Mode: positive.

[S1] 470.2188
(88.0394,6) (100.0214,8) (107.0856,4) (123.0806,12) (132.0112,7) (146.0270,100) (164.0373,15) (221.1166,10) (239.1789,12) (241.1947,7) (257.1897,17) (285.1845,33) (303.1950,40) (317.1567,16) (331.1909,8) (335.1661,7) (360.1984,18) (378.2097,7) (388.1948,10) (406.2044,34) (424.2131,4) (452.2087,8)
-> C23H36NO7S+; most likely C23H35NO7S as [M+H]+. No structure assigned. Estimated probability 0.77. Elutes at 3.8 min.
Peak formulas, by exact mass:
  88.0394: C3H6NO2+
  100.0214: C4H6NS+
  107.0856: C8H11+
  123.0806: C8H11O+
  132.0112: C4H6NO2S+
  146.0270: C5H8NO2S+
  164.0373: C5H10NO3S+
  221.1166: C13H17O3+
  239.1789: C18H23+
  241.1947: C18H25+
  257.1897: C18H25O+
  285.1845: C19H25O2+
  303.1950: C19H27O3+
  317.1567: C19H25O2S+
  331.1909: C20H27O4+
  335.1661: C19H27O3S+
  360.1984: C21H30NO2S+
  378.2097: C21H32NO3S+ loss of C2H4O4
  388.1948: C22H30NO3S+ loss of CH6O4
  406.2044: C22H32NO4S+ loss of CH2O2 + H2O
  452.2087: C23H34NO6S+ loss of H2O

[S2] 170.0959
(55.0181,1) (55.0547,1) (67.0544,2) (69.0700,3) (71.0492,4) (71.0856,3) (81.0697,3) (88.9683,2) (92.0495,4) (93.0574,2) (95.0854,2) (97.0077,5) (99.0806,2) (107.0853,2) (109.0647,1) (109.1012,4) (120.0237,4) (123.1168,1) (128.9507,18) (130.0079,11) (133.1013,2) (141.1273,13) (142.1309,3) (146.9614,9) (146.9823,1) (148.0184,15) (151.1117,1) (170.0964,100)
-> Tentative composition C12H12N+. Elutes at 4.0 min.

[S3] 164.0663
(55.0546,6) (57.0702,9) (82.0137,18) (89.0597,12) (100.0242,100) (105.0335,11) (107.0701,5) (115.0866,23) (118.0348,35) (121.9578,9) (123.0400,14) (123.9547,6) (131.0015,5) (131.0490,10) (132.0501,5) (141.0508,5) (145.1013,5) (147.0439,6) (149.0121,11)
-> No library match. Formula: undetermined. Low-mass fragments fit 89.0597 C4H9O2+. Elutes at 4.0 min.

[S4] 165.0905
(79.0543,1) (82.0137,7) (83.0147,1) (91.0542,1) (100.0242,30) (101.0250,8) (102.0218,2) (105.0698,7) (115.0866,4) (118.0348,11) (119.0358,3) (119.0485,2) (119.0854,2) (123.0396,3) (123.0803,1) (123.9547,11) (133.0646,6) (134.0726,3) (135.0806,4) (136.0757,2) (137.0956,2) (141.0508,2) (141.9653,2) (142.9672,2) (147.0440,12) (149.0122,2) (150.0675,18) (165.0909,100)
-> Ion formula C10H13O2+; adduct and structure open. A better scan would help confirm this. Elutes at 3.7 min.

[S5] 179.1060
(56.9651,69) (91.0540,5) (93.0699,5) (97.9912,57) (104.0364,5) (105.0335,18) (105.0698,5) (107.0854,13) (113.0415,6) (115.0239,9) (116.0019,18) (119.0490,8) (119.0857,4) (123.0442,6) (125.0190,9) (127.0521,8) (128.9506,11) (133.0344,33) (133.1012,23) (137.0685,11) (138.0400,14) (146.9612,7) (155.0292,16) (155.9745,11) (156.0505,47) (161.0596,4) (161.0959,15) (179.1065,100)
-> C11H15O2+; most likely C11H14O2 as [M+H]+. No structure assigned. Much of the strong signal is not assigned to this ion. Elutes at 4.0 min.

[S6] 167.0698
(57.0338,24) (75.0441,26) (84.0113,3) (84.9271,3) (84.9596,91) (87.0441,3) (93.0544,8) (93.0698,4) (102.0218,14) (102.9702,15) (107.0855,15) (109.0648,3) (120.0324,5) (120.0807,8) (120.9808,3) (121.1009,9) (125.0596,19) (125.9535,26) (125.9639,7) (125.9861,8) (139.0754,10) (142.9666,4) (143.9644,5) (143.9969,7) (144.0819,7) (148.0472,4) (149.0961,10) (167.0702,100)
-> Ion formula C9H11O3+; adduct and structure open. A better scan would help confirm this. Elutes at 3.8 min.

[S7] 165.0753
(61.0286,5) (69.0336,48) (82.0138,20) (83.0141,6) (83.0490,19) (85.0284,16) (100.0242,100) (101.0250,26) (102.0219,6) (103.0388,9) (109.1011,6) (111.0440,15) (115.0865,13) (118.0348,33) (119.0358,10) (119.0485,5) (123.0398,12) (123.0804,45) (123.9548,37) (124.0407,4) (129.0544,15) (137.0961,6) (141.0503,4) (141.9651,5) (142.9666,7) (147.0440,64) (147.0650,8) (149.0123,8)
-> C6H13O5+; most likely C6H12O5 as [M+H]+. No structure assigned. Much of the strong signal is not assigned to this ion. Elutes at 3.8 min.

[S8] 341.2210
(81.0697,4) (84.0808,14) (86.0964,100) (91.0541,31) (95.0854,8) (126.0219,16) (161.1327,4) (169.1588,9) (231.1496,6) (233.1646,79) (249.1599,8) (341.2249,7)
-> C21H29N2O2+; most likely C21H28N2O2 as [M+H]+. No structure assigned. Estimated probability 0.87. Elutes at 3.8 min.
Peak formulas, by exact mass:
  81.0697: C6H9+
  84.0808: C5H10N+
  86.0964: C5H12N+
  91.0541: C7H7+
  95.0854: C7H11+
  169.1588: C11H21O+
  231.1496: C14H19N2O+
  233.1646: C14H21N2O+
  249.1599: C14H21N2O2+ loss of C7H8
  341.2249: C21H29N2O2+ (precursor)

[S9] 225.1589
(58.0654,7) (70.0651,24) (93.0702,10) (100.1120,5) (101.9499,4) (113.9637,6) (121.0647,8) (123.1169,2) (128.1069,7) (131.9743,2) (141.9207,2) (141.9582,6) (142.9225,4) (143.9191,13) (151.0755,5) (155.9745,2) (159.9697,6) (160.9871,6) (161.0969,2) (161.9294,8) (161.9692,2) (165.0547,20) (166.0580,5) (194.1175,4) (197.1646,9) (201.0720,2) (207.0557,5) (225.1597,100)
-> Tentative composition C12H21N2O2+. Another ion of the same compound would help confirm this. Elutes at 3.8 min.

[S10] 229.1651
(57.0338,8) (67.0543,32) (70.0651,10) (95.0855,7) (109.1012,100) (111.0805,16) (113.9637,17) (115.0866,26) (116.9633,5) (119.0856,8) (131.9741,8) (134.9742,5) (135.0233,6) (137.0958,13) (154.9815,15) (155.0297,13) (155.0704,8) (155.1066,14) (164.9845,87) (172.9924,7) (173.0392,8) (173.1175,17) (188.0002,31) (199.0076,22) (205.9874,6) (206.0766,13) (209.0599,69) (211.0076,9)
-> Ion formula C10H21N4O2+; adduct and structure open. A better scan would help confirm this. Elutes at 3.8 min.

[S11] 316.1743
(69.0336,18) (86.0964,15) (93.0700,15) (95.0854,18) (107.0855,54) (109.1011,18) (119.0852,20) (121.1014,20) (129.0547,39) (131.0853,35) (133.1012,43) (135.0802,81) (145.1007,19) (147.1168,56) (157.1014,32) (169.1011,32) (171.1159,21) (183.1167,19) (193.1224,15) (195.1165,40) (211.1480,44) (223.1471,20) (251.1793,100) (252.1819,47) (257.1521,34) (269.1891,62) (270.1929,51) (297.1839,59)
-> Tentative composition C15H26NO6+. Estimated probability 0.80. Elutes at 3.8 min.
Peak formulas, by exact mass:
  69.0336: C4H5O+
  93.0700: C7H9+
  95.0854: C7H11+
  107.0855: C8H11+
  109.1011: C8H13+
  119.0852: C9H11+
  121.1014: C9H13+
  129.0547: C6H9O3+
  131.0853: C10H11+
  133.1012: C10H13+
  135.0802: C9H11O+
  145.1007: C11H13+
  147.1168: C11H15+
  157.1014: C12H13+
  169.1011: C13H13+
  171.1159: C13H15+
  183.1167: C14H15+
  193.1224: C12H17O2+

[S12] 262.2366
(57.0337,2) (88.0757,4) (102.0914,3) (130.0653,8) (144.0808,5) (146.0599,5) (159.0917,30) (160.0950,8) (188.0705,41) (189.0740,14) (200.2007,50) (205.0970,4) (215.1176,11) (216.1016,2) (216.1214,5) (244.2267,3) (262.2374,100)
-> [M+H]+ of C14H31NO3, probably 2-[2-(2-hydroxyethoxy)ethyl-octylamino]ethanol, CCCCCCCCN(CCO)CCOCCO. Elutes at 4.0 min.

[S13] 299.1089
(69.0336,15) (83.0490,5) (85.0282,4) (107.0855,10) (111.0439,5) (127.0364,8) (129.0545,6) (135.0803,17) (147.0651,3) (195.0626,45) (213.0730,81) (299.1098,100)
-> [M+Na]+ of C12H20O7, probably 3R-[3R-(3R-Hydroxybutyryloxy)-butyryloxy)buteric acid, CC(O)CC(=O)OC(C)CC(=O)OC(C)CC(=O)O. Estimated probability 0.71. Elutes at 3.8 min.
Candidates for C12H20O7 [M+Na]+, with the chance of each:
  3R-[3R-(3R-Hydroxybutyryloxy)-butyryloxy)buteric acid, CC(O)CC(=O)OC(C)CC(=O)OC(C)CC(=O)O (0.71)
  none of these (0.29)
Peak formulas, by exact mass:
  69.0336: C4H5O+
  83.0490: C5H7O+
  85.0282: C4H5O2+
  107.0855: C8H11+
  111.0439: C6H7O2+
  127.0364: C4H8NaO3+
  129.0545: C6H9O3+
  135.0803: C9H11O+
  195.0626: C8H12NaO4+
  213.0730: C8H14NaO5+ loss of C4H6O2
  299.1098: C12H20NaO7+ (precursor)

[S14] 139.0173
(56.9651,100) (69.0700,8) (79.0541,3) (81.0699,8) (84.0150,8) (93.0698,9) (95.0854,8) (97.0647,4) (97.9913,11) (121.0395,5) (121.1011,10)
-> Likely calcium adduct ion: CaC4H7N2O+. Estimated probability 0.92. Elutes at 4.0 min.

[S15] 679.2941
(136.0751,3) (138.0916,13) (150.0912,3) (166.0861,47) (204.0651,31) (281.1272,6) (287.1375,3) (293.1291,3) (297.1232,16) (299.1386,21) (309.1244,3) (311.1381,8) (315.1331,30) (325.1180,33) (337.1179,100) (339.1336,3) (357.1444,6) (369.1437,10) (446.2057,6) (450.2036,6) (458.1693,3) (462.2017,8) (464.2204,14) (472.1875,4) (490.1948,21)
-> Tentatively Hv-NCC-1, COC(=O)C1C(=O)c2c([nH]c(Cc3[nH]c(C=O)c(C)c3CCO)c2C)C1c1[nH]c(CC2NC(=O)C(C(O)CO)=C2C)c(C)c1CCC(=O)O (C35H42N4O10, [M+H]+). Likely class: Tetrapyrroles and derivatives. Estimated probability 0.56. Elutes at 3.9 min.
Candidates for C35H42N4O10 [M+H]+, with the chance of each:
  Hv-NCC-1, COC(=O)C1C(=O)c2c([nH]c(Cc3[nH]c(C=O)c(C)c3CCO)c2C)C1c1[nH]c(CC2NC(=O)C(C(O)CO)=C2C)c(C)c1CCC(=O)O (0.56)
  none of these (0.44)
Peak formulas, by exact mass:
  138.0916: C8H12NO+
  166.0861: C9H12NO2+
  204.0651: C11H10NO3+
  297.1232: C17H17N2O3+
  299.1386: C17H19N2O3+
  311.1381: C18H19N2O3+
  315.1331: C17H19N2O4+
  325.1180: C18H17N2O4+
  337.1179: C19H17N2O4+
  357.1444: C19H21N2O5+
  369.1437: C20H21N2O5+
  446.2057: C26H28N3O4+
  462.2017: C26H28N3O5+
  490.1948: C24H30N2O9+•

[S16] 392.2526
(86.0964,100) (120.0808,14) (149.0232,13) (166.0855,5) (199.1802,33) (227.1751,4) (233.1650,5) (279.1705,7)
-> [M+H]+ of C21H33N3O4; a weak lead is Leu-Leu-Phe, CC(C)CC(N)C(=O)NC(CC(C)C)C(=O)NC(Cc1ccccc1)C(=O)O or something close to it. Likely class: Polypeptides. Estimated probability 0.52. Elutes at 3.8 min.
Candidates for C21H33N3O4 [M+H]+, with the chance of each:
  Leu-Leu-Phe, CC(C)CC(N)C(=O)NC(CC(C)C)C(=O)NC(Cc1ccccc1)C(=O)O (0.21)
  Ile-Leu-Phe, CCC(C)C(N)C(=O)NC(CC(C)C)C(=O)NC(Cc1ccccc1)C(=O)O (0.05)
  Leu-Ile-Phe, CCC(C)C(NC(=O)C(N)CC(C)C)C(=O)NC(Cc1ccccc1)C(=O)O (0.05)
  Ile-Ile-Phe, CCC(C)C(N)C(=O)NC(C(=O)NC(Cc1ccccc1)C(=O)O)C(C)CC (0.04)
  none of these (0.65)
Peak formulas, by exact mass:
  86.0964: C5H12N+
  120.0808: C8H10N+
  149.0232: C8H5O3+
  166.0855: C9H12NO2+
  199.1802: C11H23N2O+
  227.1751: C12H23N2O2+
  233.1650: C14H21N2O+
  279.1705: C15H23N2O3+

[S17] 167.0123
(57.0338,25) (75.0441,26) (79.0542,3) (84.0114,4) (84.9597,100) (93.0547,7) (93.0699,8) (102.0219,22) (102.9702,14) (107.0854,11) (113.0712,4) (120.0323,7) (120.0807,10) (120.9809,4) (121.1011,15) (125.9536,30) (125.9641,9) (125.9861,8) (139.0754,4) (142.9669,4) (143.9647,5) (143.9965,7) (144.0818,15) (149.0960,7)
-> Likely inorganic or metal-containing ion. A better scan would help confirm this. Estimated probability 0.78. Elutes at 4.0 min.

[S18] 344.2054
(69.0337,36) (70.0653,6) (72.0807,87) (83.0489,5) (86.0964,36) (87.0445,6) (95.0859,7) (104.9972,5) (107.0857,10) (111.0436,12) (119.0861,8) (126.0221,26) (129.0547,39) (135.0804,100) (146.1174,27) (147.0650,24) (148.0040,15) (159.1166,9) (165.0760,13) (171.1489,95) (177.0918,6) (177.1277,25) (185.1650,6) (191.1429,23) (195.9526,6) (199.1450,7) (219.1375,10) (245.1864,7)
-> Tentative composition C17H30NO6+. A better scan would help confirm this. Estimated probability 0.78. Elutes at 3.8 min.
Peak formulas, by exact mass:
  69.0337: C4H5O+
  83.0489: C5H7O+
  87.0445: C4H7O2+
  95.0859: C7H11+
  107.0857: C8H11+
  111.0436: C6H7O2+
  119.0861: C9H11+
  129.0547: C6H9O3+
  135.0804: C9H11O+
  147.0650: C6H11O4+
  159.1166: C12H15+
  165.0760: C6H13O5+
  177.0918: C11H13O2+
  177.1277: C12H17O+
  191.1429: C13H19O+
  219.1375: C14H19O2+

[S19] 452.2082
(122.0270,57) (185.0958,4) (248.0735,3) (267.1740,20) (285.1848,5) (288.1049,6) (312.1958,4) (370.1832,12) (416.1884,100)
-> C23H34NO6S+; most likely C23H33NO6S as [M+H]+. No structure assigned. Estimated probability 0.78. Elutes at 4.0 min.
Peak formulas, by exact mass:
  122.0270: C3H8NO2S+
  185.0958: C13H13O+
  267.1740: C19H23O+
  285.1848: C19H25O2+
  288.1049: C16H18NO2S+
  370.1832: C22H28NO2S+ loss of CH6O4
  416.1884: C23H30NO4S+ loss of 2 H2O

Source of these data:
Organism or sample type: Nasua nasua
Instrument: Q Exactive
Preparation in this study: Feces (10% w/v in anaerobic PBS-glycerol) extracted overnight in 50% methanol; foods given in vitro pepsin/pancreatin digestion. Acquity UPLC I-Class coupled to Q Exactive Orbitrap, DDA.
Material: feces
Method: LC-MS/MS, Q Exactive, DDA
Extract: 50% methanol
Project: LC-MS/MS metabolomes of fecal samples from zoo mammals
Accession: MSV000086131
